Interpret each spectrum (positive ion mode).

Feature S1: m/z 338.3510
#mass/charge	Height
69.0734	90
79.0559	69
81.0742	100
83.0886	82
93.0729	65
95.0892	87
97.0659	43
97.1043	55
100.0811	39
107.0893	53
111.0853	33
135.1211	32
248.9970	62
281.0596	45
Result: Fragments with one fitting formula: 97.0659 C6H9O+. Elutes at 11.1 min.

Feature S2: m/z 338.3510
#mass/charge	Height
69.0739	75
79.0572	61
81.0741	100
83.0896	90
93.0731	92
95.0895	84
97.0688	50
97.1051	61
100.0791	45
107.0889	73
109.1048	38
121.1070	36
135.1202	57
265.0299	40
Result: Unknown. Elutes at 11.1 min.

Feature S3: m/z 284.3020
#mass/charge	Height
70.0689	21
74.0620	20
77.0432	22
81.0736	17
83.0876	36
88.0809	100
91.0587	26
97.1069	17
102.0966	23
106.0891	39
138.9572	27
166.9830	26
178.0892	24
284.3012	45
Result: Unassigned. Elutes at 11.1 min.

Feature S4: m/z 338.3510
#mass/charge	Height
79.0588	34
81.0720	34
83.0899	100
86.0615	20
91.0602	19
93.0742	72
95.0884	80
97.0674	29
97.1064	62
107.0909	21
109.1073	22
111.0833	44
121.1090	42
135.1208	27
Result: Unknown. Elutes at 11.1 min.

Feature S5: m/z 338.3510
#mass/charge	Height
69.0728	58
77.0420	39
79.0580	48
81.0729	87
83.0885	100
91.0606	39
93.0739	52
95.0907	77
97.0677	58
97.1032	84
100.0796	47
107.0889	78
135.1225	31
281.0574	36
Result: No annotation. Elutes at 11.1 min.

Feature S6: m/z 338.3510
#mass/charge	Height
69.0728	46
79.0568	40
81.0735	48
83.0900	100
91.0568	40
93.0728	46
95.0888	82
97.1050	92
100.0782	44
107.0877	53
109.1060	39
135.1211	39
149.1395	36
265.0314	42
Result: No confident match or formula. Elutes at 11.1 min.

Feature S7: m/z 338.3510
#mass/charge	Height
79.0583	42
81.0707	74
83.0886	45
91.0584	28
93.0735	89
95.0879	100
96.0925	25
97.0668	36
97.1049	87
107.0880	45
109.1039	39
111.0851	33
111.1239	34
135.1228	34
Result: Fragments with one fitting formula: 81.0707 C6H9+. Elutes at 11.2 min.

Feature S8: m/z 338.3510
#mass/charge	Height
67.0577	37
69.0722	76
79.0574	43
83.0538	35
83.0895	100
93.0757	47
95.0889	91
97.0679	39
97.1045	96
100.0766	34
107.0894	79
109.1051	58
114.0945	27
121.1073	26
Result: Fragments with one fitting formula: 100.0766 C5H10NO+. Elutes at 11.2 min.

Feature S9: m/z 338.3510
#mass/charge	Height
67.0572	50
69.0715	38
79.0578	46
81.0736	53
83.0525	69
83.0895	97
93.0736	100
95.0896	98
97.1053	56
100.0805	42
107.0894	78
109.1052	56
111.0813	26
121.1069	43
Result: Fragments with one fitting formula: 111.0813 C7H11O+. Elutes at 11.2 min.

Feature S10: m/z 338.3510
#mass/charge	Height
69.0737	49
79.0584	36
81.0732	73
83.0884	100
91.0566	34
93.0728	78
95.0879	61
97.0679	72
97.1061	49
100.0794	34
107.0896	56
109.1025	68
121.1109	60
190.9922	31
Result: Fragments with one fitting formula: 109.1025 C8H13+. Elutes at 11.2 min.

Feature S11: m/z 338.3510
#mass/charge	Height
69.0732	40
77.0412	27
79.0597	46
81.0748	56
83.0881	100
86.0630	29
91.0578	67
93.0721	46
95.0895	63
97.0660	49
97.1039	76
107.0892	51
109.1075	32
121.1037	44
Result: Fragments with one fitting formula: 97.0660 C6H9O+. Elutes at 11.2 min.

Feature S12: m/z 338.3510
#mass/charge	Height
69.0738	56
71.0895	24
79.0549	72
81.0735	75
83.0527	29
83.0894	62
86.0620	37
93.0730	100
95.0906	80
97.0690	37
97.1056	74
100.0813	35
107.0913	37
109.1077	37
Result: Fragments with one fitting formula: 79.0549 C6H7+. Elutes at 11.2 min.

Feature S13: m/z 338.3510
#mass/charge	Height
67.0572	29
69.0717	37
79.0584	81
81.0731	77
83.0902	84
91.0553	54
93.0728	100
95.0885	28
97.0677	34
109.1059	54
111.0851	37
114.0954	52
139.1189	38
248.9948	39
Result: Fragments with one fitting formula: 91.0553 C7H7+. Elutes at 11.3 min.

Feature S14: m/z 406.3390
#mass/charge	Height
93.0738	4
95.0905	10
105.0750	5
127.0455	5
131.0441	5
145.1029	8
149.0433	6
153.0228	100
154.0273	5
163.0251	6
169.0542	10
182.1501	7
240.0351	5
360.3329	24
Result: Neutral losses: CH2O2 to 360.3329. Fragments with one fitting formula: 145.1029 C11H13+. Elutes at 11.3 min.

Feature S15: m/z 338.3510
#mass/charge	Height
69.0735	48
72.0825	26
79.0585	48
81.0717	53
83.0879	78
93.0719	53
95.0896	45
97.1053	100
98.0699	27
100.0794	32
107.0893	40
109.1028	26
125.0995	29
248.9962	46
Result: No annotation. Elutes at 11.3 min.

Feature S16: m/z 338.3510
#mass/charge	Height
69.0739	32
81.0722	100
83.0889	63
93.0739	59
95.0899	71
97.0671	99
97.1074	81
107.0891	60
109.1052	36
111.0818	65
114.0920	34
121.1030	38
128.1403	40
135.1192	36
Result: Fragments with one fitting formula: 114.0920 C6H12NO+, 111.0818 C7H11O+. Elutes at 11.3 min.

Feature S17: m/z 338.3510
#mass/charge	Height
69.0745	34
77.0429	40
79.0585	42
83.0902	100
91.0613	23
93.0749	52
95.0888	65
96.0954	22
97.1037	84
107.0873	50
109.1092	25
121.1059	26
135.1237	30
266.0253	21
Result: Unknown. Elutes at 11.3 min.

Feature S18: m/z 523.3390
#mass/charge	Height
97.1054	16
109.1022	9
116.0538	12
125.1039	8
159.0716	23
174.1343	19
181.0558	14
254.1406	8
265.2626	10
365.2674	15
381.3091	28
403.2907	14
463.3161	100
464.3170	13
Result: Ion formula probably C26H48N2NaO7+. Elutes at 11.4 min.

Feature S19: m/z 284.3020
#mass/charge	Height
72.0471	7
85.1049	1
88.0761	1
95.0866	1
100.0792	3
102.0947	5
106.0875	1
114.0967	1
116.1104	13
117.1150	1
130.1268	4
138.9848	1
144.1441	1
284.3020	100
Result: No confident match or formula. Elutes at 11.5 min.

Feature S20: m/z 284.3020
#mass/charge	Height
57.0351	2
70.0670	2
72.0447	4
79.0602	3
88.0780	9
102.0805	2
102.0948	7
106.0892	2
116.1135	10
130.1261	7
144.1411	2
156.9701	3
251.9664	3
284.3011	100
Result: Fragments with one fitting formula: 72.0447 C3H6NO+. Elutes at 11.5 min.

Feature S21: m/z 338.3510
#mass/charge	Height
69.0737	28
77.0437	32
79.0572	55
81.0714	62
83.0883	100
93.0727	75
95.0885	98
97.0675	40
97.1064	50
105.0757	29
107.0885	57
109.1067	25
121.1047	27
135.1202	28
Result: Unknown. Elutes at 11.6 min.

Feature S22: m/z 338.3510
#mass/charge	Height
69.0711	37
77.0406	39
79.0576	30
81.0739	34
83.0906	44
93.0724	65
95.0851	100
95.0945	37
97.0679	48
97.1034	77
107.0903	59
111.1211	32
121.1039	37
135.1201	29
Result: Fragments with one fitting formula: 69.0711 C5H9+. Elutes at 11.6 min.

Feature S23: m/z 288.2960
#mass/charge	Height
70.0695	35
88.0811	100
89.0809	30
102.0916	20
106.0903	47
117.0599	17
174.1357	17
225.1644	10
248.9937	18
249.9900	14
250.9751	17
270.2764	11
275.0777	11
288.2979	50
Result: Unknown. Elutes at 11.7 min.

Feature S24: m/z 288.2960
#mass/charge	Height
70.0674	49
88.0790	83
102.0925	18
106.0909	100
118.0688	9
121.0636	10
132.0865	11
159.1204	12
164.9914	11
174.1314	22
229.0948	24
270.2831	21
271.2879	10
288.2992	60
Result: No confident match or formula. Elutes at 11.7 min.

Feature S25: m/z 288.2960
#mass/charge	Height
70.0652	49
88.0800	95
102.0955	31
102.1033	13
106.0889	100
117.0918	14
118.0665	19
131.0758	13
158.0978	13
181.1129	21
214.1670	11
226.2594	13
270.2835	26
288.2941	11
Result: Fragments with one fitting formula: 70.0652 C4H8N+. Elutes at 11.7 min.

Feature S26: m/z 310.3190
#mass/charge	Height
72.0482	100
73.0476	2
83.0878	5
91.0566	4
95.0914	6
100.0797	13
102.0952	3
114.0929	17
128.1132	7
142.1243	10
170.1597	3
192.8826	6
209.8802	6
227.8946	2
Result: Unknown. Elutes at 11.8 min.

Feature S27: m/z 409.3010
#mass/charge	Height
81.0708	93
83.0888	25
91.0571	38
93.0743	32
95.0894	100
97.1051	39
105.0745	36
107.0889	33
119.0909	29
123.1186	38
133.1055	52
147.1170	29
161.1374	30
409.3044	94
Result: Fragments with one fitting formula: 81.0708 C6H9+. Elutes at 11.8 min.

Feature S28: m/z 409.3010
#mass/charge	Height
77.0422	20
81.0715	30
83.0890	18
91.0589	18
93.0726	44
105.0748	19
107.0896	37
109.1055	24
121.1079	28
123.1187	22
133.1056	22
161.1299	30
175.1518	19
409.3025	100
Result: Fragments with one fitting formula: 161.1299 C7H17N2O2+. Elutes at 11.8 min.

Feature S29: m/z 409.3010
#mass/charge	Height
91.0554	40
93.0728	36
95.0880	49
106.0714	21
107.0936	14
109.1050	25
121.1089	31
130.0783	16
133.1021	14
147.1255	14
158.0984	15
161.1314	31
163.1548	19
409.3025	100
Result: Fragments with one fitting formula: 147.1255 C5H15N4O+, 133.1021 C10H13+, 91.0554 C7H7+. Elutes at 11.8 min.

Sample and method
Organism: Rhizoctonia solani
Acquired on: Xevo G2 Q-Tof
Preparation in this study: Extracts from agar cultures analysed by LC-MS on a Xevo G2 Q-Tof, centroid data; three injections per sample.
Study design: Bacillus velezensis was grown alone and in co-culture with the pathogens Burkholderia glumae, Gaeumannomyces graminis and Rhizoctonia solani on LB or PDA. Extracts from monocultures, co-culture zones and interaction zones were compared with medium blanks to study metabolites produced during antagonism.
Project: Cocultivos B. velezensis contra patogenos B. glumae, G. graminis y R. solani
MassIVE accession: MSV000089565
